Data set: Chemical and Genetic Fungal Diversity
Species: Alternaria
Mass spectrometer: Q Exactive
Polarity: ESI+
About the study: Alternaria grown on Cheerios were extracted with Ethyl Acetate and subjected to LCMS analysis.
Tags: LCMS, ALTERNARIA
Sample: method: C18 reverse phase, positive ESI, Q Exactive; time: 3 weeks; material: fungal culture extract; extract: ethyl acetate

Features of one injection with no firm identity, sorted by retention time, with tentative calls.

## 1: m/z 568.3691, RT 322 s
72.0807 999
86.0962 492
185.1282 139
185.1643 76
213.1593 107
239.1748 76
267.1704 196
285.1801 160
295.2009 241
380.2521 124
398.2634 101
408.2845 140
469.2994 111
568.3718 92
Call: [M+H]+ of C28H49N5O7; a weak lead is CCCCC1CC(=O)NCC(=O)NC(C(C)C)C(=O)NC(CC(C)C)C(=O)NC(C)C(=O)NC(C(C)C)C(=O)O1 or something close to it. Likely class: Peptidomimetics.
Peak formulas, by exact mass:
568.3718: precursor
408.2845: C22H38N3O4+
398.2634: C20H36N3O5+
295.2009: C16H27N2O3+
285.1801: C14H25N2O4+
267.1704: C14H23N2O3+
239.1748: C13H23N2O2+
213.1593: C11H21N2O2+
185.1643: C10H21N2O+
185.1282: C9H17N2O2+
86.0962: C5H12N+
72.0807: C4H10N+

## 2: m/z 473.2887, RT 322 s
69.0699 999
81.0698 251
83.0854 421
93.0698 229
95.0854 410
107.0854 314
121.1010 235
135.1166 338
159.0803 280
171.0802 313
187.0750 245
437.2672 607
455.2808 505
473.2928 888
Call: Neutral losses: 2 H2O to 437.2672. By mass alone: 135.1166 C10H15+, 121.1010 C9H13+, 107.0854 C8H11+, 95.0854 C7H11+, 93.0698 C7H9+, 83.0854 C6H11+, 81.0698 C6H9+, 69.0699 C5H9+. No confident formula. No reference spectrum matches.

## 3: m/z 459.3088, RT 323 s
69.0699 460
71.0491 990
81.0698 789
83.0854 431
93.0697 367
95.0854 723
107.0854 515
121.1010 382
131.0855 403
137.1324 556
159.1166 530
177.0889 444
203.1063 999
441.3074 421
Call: Ion formula C28H43O5+; adduct and structure open. This scan alone may not settle the call.
Peak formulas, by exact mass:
203.1063: C13H15O2+
159.1166: C12H15+
137.1324: C10H17+
131.0855: C10H11+
121.1010: C9H13+
107.0854: C8H11+
95.0854: C7H11+
93.0697: C7H9+
83.0854: C6H11+
81.0698: C6H9+
71.0491: C4H7O+
69.0699: C5H9+

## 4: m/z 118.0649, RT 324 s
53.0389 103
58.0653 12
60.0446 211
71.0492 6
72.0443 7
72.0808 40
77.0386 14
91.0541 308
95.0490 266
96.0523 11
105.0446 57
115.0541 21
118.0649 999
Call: Ion formula C8H8N+; adduct and structure open.

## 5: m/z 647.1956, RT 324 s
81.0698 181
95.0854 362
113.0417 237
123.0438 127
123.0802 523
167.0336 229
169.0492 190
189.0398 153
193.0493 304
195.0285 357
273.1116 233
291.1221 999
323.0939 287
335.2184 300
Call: By mass alone: 169.0492 C8H9O4+, 123.0802 C8H11O+, 123.0438 C7H7O2+, 95.0854 C7H11+, 81.0698 C6H9+. No confident formula. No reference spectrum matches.

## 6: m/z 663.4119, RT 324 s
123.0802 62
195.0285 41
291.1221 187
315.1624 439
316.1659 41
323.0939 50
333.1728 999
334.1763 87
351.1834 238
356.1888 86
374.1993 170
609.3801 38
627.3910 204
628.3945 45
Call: Neutral losses: 2 H2O to 627.3910. By mass alone: 123.0802 C8H11O+. No confident formula. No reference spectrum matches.

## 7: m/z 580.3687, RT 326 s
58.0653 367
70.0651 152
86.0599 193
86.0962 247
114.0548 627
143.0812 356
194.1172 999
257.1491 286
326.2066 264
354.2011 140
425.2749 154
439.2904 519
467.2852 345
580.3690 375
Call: [M+H]+ of C29H49N5O7; a weak lead is CCC(C)C1NC(=O)C2CCCN2C(=O)C(C(C)C)OC(=O)CCNC(=O)C(C)N(C)C(=O)C(C(C)C)N(C)C1=O or something close to it. Likely class: Peptidomimetics.
Peak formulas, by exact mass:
580.3690: precursor
467.2852: C23H39N4O6+
439.2904: C22H39N4O5+
425.2749: C21H37N4O5+
354.2011: C17H28N3O5+
326.2066: C16H28N3O4+
257.1491: C12H21N2O4+
194.1172: C11H16NO2+
143.0812: C6H11N2O2+
114.0548: C5H8NO2+
86.0962: C5H12N+
86.0599: C4H8NO+
70.0651: C4H8N+
58.0653: C3H8N+

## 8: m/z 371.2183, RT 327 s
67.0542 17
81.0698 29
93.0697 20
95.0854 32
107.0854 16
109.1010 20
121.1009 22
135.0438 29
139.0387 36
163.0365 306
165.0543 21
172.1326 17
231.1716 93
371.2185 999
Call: Ion C21H32NaO4+, likely [M+Na]+ of C21H32O4; structure open.
Peak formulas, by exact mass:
371.2185: precursor
231.1716: C14H24NaO+
165.0543: C9H9O3+
163.0365: C7H8NaO3+
139.0387: C7H7O3+
135.0438: C8H7O2+
121.1009: C9H13+
109.1010: C8H13+
107.0854: C8H11+
95.0854: C7H11+
93.0697: C7H9+
81.0698: C6H9+
67.0542: C5H7+

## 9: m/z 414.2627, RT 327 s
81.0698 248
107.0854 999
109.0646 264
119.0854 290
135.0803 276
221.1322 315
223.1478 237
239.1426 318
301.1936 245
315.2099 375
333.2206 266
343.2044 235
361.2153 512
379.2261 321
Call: Ion C25H36NO4+, likely [M+NH4]+ of C25H32O4; structure open.
Peak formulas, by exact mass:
379.2261: C25H31O3+ (loss of H2O + NH3)
361.2153: C25H29O2+ (loss of 2 H2O + NH3)
343.2044: C25H27O+ (loss of H9NO3)
333.2206: C24H29O+ (loss of CH7NO3)
315.2099: C24H27+ (loss of CH9NO4)
301.1936: C23H25+
239.1426: C17H19O+
223.1478: C17H19+
221.1322: C17H17+
135.0803: C9H11O+
119.0854: C9H11+
109.0646: C7H9O+
107.0854: C8H11+
81.0698: C6H9+

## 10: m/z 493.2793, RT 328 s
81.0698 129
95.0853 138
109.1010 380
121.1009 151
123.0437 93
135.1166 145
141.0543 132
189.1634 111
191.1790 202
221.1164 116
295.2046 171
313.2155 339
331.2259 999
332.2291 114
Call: Ion C27H41O8+, likely [M+H]+ of C27H40O8; structure open.
Peak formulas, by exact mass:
331.2259: C21H31O3+
313.2155: C21H29O2+
295.2046: C21H27O+
221.1164: C13H17O3+
191.1790: C14H23+
189.1634: C14H21+
141.0543: C7H9O3+
135.1166: C10H15+
123.0437: C7H7O2+
121.1009: C9H13+
109.1010: C8H13+
95.0853: C7H11+
81.0698: C6H9+

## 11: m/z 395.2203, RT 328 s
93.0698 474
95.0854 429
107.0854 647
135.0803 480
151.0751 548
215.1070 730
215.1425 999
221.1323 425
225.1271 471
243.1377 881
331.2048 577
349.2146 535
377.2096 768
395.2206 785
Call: Ion C25H31O4+, likely [M+H]+ of C25H30O4; structure open.
Peak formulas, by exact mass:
395.2206: precursor
377.2096: C25H29O3+ (loss of H2O)
349.2146: C24H29O2+ (loss of CH2O2)
331.2048: C24H27O+ (loss of CH2O2 + H2O)
243.1377: C16H19O2+
225.1271: C16H17O+
221.1323: C17H17+
215.1425: C15H19O+
215.1070: C14H15O2+
151.0751: C9H11O2+
135.0803: C9H11O+
107.0854: C8H11+
95.0854: C7H11+
93.0698: C7H9+

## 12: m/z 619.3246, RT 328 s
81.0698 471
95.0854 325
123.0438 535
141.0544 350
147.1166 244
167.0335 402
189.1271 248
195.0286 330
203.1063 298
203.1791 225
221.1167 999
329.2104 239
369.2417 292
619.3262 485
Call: Ion C37H47O8+, likely [M+H]+ of C37H46O8; structure open. This ion alone may not settle the call.
Peak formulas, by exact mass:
619.3262: precursor
369.2417: C24H33O3+
329.2104: C21H29O3+
221.1167: C13H17O3+
203.1791: C15H23+
203.1063: C13H15O2+
195.0286: C9H7O5+
189.1271: C13H17O+
167.0335: C8H7O4+
147.1166: C11H15+
141.0544: C7H9O3+
123.0438: C7H7O2+
95.0854: C7H11+
81.0698: C6H9+

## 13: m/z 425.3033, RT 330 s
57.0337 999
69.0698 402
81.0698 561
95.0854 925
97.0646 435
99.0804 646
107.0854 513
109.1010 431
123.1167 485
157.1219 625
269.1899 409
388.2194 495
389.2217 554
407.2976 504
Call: By mass alone: 157.1219 C9H17O2+, 123.1167 C9H15+, 109.1010 C8H13+, 107.0854 C8H11+, 99.0804 C6H11O+, 97.0646 C6H9O+, 95.0854 C7H11+, 81.0698 C6H9+, 69.0698 C5H9+, 57.0337 C3H5O+. Formula candidates: C28H41O3+ 0.32. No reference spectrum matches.

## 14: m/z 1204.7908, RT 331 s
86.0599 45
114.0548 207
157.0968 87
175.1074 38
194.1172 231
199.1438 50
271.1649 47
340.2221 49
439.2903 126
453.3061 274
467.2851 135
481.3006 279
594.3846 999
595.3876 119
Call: Ion C60H106N11O14+, likely [2M+NH4]+ of C30H51N5O7; structure open. This ion alone may not settle the call.
Peak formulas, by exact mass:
340.2221: C17H30N3O4+
271.1649: C13H23N2O4+
199.1438: C10H19N2O2+
194.1172: C11H16NO2+
157.0968: C7H13N2O2+
114.0548: C5H8NO2+
86.0599: C4H8NO+

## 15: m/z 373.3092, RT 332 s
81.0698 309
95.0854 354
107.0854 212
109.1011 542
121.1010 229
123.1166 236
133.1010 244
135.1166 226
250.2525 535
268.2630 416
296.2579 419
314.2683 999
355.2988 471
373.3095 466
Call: Ion formula C25H41O2+; adduct and structure open.
Peak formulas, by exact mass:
373.3095: precursor
355.2988: C25H39O+ (loss of H2O)
135.1166: C10H15+
133.1010: C10H13+
123.1166: C9H15+
121.1010: C9H13+
109.1011: C8H13+
107.0854: C8H11+
95.0854: C7H11+
81.0698: C6H9+

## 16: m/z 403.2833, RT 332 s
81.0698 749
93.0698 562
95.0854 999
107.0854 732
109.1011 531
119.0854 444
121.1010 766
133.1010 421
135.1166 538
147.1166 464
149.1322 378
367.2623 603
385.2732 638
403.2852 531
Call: [M+H]+ of C25H38O4; best candidate, uncertain: terpestacin, CC1=CCC2(C)C(=O)C(O)=C(C(C)CO)C2CC=C(C)C(O)CCC(C)=CCC1.
Possible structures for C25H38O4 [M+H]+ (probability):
terpestacin, CC1=CCC2(C)C(=O)C(O)=C(C(C)CO)C2CC=C(C)C(O)CCC(C)=CCC1 (0.51)
other (0.49)
Peak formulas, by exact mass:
403.2852: precursor
385.2732: C25H37O3+ (loss of H2O)
367.2623: C25H35O2+ (loss of 2 H2O)
149.1322: C11H17+
147.1166: C11H15+
135.1166: C10H15+
133.1010: C10H13+
121.1010: C9H13+
119.0854: C9H11+
109.1011: C8H13+
107.0854: C8H11+
95.0854: C7H11+
93.0698: C7H9+
81.0698: C6H9+

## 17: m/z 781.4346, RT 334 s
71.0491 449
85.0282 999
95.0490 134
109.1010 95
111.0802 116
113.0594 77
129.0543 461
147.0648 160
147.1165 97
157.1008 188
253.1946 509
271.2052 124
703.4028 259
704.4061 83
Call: Ion C41H65O14+, likely [M+H]+ of C41H64O14; structure open. Likely class: Steroids and steroid derivatives.
Peak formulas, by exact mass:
703.4028: C39H59O11+ (loss of C2H6O3)
271.2052: C19H27O+
253.1946: C19H25+
157.1008: C12H13+
147.1165: C11H15+
147.0648: C6H11O4+
129.0543: C6H9O3+
113.0594: C6H9O2+
111.0802: C7H11O+
109.1010: C8H13+
95.0490: C6H7O+
85.0282: C4H5O2+
71.0491: C4H7O+

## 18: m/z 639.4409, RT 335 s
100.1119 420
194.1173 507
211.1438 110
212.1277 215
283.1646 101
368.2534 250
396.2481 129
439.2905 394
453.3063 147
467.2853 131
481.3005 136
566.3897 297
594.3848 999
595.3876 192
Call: Ion formula probably C32H59N6O7+.
Peak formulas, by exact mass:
594.3848: C30H52N5O7+ (loss of C2H7N)
566.3897: C29H52N5O6+ (loss of C3H7NO)
481.3005: C24H41N4O6+
467.2853: C23H39N4O6+
453.3063: C23H41N4O5+
439.2905: C22H39N4O5+
396.2481: C20H34N3O5+
368.2534: C19H34N3O4+
283.1646: C14H23N2O4+
212.1277: C11H18NO3+
211.1438: C11H19N2O2+
194.1173: C11H16NO2+
100.1119: C6H14N+

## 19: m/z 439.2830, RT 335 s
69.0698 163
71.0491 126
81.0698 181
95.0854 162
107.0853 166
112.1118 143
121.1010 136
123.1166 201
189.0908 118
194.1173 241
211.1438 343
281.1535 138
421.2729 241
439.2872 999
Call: Neutral losses: H2O to 421.2729. By mass alone: 123.1166 C9H15+, 121.1010 C9H13+, 112.1118 C7H14N+, 107.0853 C8H11+, 95.0854 C7H11+, 81.0698 C6H9+, 71.0491 C4H7O+, 69.0698 C5H9+. Formula candidates: C23H40ClN4O2+ 0.08. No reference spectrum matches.

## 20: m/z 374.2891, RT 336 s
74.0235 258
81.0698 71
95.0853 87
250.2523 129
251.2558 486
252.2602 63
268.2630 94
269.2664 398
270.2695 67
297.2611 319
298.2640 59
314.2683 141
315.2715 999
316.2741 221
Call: Ion formula C20H40NO5+; adduct and structure open. This scan alone may not settle the call.

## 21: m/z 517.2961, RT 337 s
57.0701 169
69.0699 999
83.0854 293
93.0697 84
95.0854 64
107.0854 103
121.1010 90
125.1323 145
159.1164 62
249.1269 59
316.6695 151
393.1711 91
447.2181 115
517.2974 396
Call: By mass alone: 159.1164 C12H15+, 125.1323 C9H17+, 121.1010 C9H13+, 107.0854 C8H11+, 95.0854 C7H11+, 93.0697 C7H9+, 83.0854 C6H11+, 69.0699 C5H9+, 57.0701 C4H9+. Formula candidates: C30H45O5S+ 0.50. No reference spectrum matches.

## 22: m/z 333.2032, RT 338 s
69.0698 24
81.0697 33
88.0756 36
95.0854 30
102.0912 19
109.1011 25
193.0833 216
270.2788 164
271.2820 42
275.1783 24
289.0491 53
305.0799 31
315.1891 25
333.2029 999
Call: Ion formula C18H30NaO4+; adduct and structure open. This ion alone may not settle the call.

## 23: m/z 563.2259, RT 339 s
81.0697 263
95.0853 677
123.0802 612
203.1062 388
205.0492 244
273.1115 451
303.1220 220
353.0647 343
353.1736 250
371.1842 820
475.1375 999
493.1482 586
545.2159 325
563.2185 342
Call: Ion formula probably C32H35O9+.
Peak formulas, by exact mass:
545.2159: C32H33O8+ (loss of H2O)
493.1482: C27H25O9+ (loss of C5H10)
475.1375: C27H23O8+ (loss of C5H12O)
371.1842: C22H27O5+
353.1736: C22H25O4+
353.0647: C19H13O7+
303.1220: C17H19O5+
273.1115: C16H17O4+
205.0492: C11H9O4+
203.1062: C13H15O2+
123.0802: C8H11O+
95.0853: C7H11+
81.0697: C6H9+

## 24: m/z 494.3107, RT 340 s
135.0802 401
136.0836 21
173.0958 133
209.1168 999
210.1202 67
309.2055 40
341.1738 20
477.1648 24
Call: [M+NH4]+ of C27H40O7, probably CCCCOCCOCC(O)COc1ccc(C(C)(C)c2ccc(OCC(O)CO)cc2)cc1. Likely class: Benzene and substituted derivatives.
Possible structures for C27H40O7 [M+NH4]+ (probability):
CCCCOCCOCC(O)COc1ccc(C(C)(C)c2ccc(OCC(O)CO)cc2)cc1 (0.78)
other (0.22)
Peak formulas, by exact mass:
309.2055: C18H29O4+
209.1168: C12H17O3+ (*C(C)(C)c1ccc(OCC(O)CO)cc1)
173.0958: C12H13O+
135.0802: C9H11O+

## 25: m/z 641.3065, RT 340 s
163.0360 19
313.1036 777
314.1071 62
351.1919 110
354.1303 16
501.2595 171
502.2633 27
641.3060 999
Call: Ion C37H46NaO8+, likely [M+Na]+ of C37H46O8; structure open.
Peak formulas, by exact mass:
641.3060: precursor
501.2595: C30H38NaO5+
351.1919: C21H28NaO3+
313.1036: C16H18NaO5+

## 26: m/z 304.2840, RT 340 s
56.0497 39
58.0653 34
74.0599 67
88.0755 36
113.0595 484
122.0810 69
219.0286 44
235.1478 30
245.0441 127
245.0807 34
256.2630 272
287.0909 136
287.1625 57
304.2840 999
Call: [M+H]+ of C17H37NO3; a weak lead is N,N-bis(2-hydroxyethyl)tridecan-1-amine oxide, CCCCCCCCCCCCC[N+]([O-])(CCO)CCO or something close to it. Likely class: Organonitrogen compounds.
Possible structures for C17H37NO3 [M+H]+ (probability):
N,N-bis(2-hydroxyethyl)tridecan-1-amine oxide, CCCCCCCCCCCCC[N+]([O-])(CCO)CCO (0.55)
other (0.45)
Peak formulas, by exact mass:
304.2840: precursor
256.2630: C16H34NO+ (loss of CH4O2)
122.0810: C4H12NO3+
113.0595: C6H9O2+
88.0755: C4H10NO+
74.0599: C3H8NO+
58.0653: C3H8N+
56.0497: C3H6N+

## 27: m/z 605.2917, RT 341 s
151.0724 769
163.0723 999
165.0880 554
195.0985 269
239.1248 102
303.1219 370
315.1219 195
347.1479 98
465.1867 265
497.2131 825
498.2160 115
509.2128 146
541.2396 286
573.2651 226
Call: Neutral losses: CH4O to 573.2651. No confident formula. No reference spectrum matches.

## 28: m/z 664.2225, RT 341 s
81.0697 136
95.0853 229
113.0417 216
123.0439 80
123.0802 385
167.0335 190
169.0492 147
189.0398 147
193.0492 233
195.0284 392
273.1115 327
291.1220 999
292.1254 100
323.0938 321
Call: By mass alone: 169.0492 C8H9O4+, 123.0802 C8H11O+, 123.0439 C7H7O2+, 95.0853 C7H11+, 81.0697 C6H9+. No confident formula. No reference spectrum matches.

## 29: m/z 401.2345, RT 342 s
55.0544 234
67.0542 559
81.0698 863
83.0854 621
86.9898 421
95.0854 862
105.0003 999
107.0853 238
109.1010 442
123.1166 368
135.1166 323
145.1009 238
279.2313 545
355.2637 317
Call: Formula candidates: C21H37O5S+ 0.78. If right, neutral C21H36O5S, [M+H]+. If C21H37O5S+: fragment formulas: 279.2313 C18H31O2+, 145.1009 C11H13+, 135.1166 C10H15+, 123.1166 C9H15+, 109.1010 C8H13+, 107.0853 C8H11+, 105.0003 C3H5O2S+, 95.0854 C7H11+, 86.9898 C3H3OS+, 83.0854 C6H11+, 81.0698 C6H9+, 67.0542 C5H7+, 55.0544 C4H7+. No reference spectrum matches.
